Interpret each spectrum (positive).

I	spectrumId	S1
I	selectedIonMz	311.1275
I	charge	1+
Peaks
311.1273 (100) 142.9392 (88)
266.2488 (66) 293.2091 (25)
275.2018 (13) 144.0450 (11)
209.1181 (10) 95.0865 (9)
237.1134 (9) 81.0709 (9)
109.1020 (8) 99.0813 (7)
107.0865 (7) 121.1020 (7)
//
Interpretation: Small ions: 109.1020 C8H13+, 95.0865 C7H11+, 81.0709 C6H9+. It comes off at 400 s.

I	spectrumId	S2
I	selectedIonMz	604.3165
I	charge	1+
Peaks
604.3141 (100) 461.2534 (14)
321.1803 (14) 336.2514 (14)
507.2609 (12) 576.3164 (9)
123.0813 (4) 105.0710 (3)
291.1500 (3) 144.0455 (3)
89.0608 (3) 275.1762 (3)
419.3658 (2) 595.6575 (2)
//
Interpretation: Small ions: 123.0813 C8H11O+, 105.0710 C8H9+, 89.0608 C4H9O2+. It comes off at 366 s.

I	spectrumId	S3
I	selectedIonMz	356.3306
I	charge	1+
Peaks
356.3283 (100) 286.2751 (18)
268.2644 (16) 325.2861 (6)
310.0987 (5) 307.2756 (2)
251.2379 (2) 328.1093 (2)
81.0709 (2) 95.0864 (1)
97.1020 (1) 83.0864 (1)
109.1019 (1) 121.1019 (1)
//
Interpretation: Ion C20H42N3O2+, likely [M+H]+ of C20H41N3O2; structure open. It comes off at 416 s.

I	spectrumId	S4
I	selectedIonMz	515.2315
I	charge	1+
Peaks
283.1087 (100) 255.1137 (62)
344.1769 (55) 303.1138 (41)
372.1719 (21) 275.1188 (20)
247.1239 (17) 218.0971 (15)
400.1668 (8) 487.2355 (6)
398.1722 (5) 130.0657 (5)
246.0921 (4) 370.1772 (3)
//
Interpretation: Ion C29H31N4O5+, likely [M+H]+ of C29H30N4O5; structure open. It comes off at 381 s.

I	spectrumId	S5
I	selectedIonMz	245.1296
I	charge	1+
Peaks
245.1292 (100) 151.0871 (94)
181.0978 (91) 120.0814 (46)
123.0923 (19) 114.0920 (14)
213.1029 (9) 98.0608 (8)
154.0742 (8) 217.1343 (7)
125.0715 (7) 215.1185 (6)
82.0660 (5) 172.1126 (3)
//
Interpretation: Tentatively cyclo(L-Phe-D-Pro), O=C1NC(Cc2ccccc2)C(=O)N2CCCC12 or a related isomer (C14H16N2O2, [M+H]+). It comes off at 342 s.
Possible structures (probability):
- cyclo(L-Phe-D-Pro), O=C1NC(Cc2ccccc2)C(=O)N2CCCC12 as [M+H]+ 0.50
- Prolylyphenylalanine, O=C(O)C(Cc1ccccc1)NC(=O)C1CCCN1 as [M+H-H2O]+ 0.04
- other 0.46

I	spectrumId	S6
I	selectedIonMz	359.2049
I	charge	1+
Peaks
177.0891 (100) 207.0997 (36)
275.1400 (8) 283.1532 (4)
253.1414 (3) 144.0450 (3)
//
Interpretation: The ion is C14H27N6O5+. It comes off at 325 s.
Possible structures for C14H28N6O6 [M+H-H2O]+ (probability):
- COCN(CO)c1nc(N(COC)COC)nc(N(COC)COC)n1 0.30
- other 0.70

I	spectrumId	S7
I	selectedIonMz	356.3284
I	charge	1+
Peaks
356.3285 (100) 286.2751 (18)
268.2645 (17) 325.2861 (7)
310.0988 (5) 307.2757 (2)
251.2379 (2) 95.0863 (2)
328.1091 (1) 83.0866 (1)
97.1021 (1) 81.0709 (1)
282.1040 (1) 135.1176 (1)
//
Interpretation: Losses from the precursor: CH5N to 325.2861. Ion C20H42N3O2+, likely [M+H]+ of C20H41N3O2; structure open. It comes off at 416 s.

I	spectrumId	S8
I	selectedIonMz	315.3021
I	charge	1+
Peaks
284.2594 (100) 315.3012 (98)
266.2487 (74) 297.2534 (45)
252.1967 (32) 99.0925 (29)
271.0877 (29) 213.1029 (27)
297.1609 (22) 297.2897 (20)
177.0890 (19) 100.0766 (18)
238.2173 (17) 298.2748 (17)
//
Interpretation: Losses from the precursor: NH3 to 298.2748, CH5N to 284.2594. Ion formula probably C18H39N2O2+. It comes off at 307 s.

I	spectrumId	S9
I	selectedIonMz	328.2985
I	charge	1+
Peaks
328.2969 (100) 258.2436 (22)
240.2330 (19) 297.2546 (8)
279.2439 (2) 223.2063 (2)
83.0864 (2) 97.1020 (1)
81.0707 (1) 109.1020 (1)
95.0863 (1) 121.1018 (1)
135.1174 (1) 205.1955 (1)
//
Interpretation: Small ions: 97.1020 C7H13+, 83.0864 C6H11+, 81.0707 C6H9+. It comes off at 381 s.

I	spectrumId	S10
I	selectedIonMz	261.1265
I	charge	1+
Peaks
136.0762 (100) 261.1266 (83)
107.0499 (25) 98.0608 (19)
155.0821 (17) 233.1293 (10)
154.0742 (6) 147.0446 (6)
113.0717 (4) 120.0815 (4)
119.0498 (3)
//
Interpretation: Small ions: 155.0821 C7H11N2O2+, 107.0499 C7H7O+, 98.0608 C5H8NO+. It comes off at 312 s.

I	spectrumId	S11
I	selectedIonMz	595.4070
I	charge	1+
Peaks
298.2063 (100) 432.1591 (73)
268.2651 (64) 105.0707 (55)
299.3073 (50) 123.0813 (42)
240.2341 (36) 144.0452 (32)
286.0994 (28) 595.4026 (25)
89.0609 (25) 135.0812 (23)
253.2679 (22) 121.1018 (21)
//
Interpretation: The ion at 298.2063 would be the monomer if this is a proton-bound dimer. Small ions: 135.0812 C9H11O+, 123.0813 C8H11O+, 105.0707 C8H9+. It comes off at 410 s.

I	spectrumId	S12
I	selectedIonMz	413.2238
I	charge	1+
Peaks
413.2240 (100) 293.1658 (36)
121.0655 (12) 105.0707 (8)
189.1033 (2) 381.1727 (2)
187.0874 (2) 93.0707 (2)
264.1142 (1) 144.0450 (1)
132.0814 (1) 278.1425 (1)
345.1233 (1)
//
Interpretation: Ion C27H29N2O2+, likely [M+H]+ of C27H28N2O2; structure open. It comes off at 327 s.
Possible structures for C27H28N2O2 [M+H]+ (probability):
- 2-(4-benzylpiperazin-1-yl)-1,4-diphenylbutane-1,4-dione, O=C(CC(C(=O)c1ccccc1)N1CCN(Cc2ccccc2)CC1)c1ccccc1 0.28
- other 0.72

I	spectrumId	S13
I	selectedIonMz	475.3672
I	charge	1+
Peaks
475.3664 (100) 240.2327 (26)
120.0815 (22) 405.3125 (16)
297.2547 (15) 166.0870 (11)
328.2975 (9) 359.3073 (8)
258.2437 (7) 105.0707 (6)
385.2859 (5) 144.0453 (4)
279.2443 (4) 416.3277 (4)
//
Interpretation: Ion C27H47N4O3+, likely [M+H]+ of C27H46N4O3; structure open. It comes off at 396 s.
Possible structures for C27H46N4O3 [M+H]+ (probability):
- CN=C(NC)NCCCCCCCCCCCCCCC(=O)NC(Cc1ccccc1)C(=O)O (in silico) 0.12
- other 0.88

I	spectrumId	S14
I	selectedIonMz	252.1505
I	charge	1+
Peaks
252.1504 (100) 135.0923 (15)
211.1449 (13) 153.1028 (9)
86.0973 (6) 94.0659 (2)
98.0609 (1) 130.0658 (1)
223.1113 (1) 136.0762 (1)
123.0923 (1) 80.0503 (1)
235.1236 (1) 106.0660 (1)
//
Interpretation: The ion is C16H18N3+. It comes off at 365 s.

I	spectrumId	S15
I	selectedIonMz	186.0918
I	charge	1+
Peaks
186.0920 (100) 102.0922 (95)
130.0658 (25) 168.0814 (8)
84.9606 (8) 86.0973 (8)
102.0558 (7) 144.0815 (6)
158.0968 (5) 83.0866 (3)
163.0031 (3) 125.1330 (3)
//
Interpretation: The ion is C12H12NO+. It comes off at 299 s.

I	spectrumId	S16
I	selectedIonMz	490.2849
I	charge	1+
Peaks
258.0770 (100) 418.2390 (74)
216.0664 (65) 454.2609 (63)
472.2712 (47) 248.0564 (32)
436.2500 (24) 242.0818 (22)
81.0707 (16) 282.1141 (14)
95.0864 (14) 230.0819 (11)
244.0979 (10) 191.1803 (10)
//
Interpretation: Small ions: 95.0864 C7H11+, 81.0707 C6H9+. It comes off at 398 s.

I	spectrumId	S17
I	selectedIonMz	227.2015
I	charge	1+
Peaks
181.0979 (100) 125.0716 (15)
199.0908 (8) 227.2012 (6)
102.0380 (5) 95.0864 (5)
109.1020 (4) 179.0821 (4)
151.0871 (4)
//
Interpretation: The ion is C14H27O2+. This scan alone may not settle the call. Much of the strong signal is not assigned to this ion. It comes off at 423 s.

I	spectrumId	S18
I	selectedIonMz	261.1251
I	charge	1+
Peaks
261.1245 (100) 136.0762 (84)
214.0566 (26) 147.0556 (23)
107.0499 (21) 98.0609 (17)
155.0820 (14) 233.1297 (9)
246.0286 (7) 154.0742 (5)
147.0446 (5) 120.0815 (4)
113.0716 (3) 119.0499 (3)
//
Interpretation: Losses from the precursor: CO to 233.1297. Likely cyclo(tyrosyl-prolyl), O=C1NC(Cc2ccc(O)cc2)C(=O)N2CCCC12 or a close isomer (C14H16N2O3, [M+H]+). It comes off at 304 s.
Possible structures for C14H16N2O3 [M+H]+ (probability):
- cyclo(tyrosyl-prolyl), O=C1NC(Cc2ccc(O)cc2)C(=O)N2CCCC12 0.83
- other 0.17

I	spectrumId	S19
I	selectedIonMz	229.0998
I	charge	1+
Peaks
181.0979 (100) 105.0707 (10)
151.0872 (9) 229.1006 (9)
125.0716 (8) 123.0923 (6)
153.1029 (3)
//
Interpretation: Small ions: 151.0872 C8H11N2O+, 125.0716 C6H9N2O+, 105.0707 C8H9+. It comes off at 298 s.

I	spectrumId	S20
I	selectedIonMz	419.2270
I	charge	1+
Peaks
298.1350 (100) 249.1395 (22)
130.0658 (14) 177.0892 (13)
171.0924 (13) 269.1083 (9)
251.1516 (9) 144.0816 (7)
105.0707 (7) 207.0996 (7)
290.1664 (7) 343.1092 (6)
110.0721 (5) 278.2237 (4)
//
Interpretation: Ion formula probably C16H31N6O7+. This scan alone may not settle the call. It comes off at 320 s.

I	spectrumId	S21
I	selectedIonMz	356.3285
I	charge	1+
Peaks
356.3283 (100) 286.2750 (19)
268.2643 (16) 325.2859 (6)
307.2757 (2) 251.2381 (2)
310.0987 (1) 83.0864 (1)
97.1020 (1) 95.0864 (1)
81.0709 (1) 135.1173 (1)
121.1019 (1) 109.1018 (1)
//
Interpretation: Losses from the precursor: CH5N to 325.2859. Ion C20H42N3O2+, likely [M+H]+ of C20H41N3O2; structure open. It comes off at 408 s.

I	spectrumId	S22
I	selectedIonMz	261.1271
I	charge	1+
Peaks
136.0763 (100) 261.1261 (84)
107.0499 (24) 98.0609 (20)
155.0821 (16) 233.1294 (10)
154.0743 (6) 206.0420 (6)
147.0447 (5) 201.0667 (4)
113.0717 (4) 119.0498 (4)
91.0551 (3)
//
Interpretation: Small ions: 155.0821 C7H11N2O2+, 107.0499 C7H7O+, 98.0609 C5H8NO+. Candidate ion formulas, none certain: C11H21N2O3S+ (score 0.47, explains 69%). It comes off at 320 s.

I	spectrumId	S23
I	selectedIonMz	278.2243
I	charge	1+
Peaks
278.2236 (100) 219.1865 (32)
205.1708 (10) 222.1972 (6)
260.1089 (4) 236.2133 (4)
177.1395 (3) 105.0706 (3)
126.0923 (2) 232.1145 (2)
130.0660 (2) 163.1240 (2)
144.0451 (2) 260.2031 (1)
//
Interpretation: Losses from the precursor: C2H2O to 236.2133. Ion formula probably C16H28N3O+. This scan alone may not settle the call. It comes off at 302 s.

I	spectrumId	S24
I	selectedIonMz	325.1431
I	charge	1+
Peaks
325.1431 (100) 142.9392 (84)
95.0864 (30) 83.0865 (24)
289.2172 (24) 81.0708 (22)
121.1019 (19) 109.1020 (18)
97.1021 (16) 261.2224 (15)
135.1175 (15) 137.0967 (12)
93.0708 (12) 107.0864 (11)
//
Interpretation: Small ions: 95.0864 C7H11+, 83.0865 C6H11+, 81.0708 C6H9+. It comes off at 419 s.

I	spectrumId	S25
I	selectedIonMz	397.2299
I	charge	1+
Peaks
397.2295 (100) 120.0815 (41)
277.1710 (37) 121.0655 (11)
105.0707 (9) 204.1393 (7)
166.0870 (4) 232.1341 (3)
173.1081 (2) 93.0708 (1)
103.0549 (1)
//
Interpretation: Small ions: 121.0655 C8H9O+, 120.0815 C8H10N+, 105.0707 C8H9+. It comes off at 359 s.

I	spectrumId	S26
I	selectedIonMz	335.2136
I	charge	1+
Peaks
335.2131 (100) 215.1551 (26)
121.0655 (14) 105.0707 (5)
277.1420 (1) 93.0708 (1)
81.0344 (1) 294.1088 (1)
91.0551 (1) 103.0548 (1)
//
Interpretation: Ion C22H27N2O+, likely [M+H]+ of C22H26N2O; structure open. It comes off at 302 s.

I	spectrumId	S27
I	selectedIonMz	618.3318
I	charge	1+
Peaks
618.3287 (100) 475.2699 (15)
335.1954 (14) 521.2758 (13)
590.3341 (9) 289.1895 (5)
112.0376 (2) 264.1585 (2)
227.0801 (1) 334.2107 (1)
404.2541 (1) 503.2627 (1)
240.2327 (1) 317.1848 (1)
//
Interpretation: Ion formula probably C32H45N5NaO6+. It comes off at 385 s.

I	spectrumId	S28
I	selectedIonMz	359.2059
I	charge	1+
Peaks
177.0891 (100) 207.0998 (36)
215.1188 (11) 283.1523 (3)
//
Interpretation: Candidate ion formulas, none certain: C16H32NaO7+ (score 0.09, explains 59%). It comes off at 304 s.

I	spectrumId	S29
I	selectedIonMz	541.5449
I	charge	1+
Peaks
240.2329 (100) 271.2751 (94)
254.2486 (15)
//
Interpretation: Ion formula probably C32H69N4O2+. This ion alone may not settle the call. It comes off at 375 s.

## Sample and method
The study covers: Epicoccum, Bacillus
Mass spectrometer: Q Exactive
Preparation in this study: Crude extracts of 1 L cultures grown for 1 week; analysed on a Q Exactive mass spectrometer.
Time: 1 week
Material: crude extract of culture
Project: Florida Citrus Strains crude extracts - 02212020
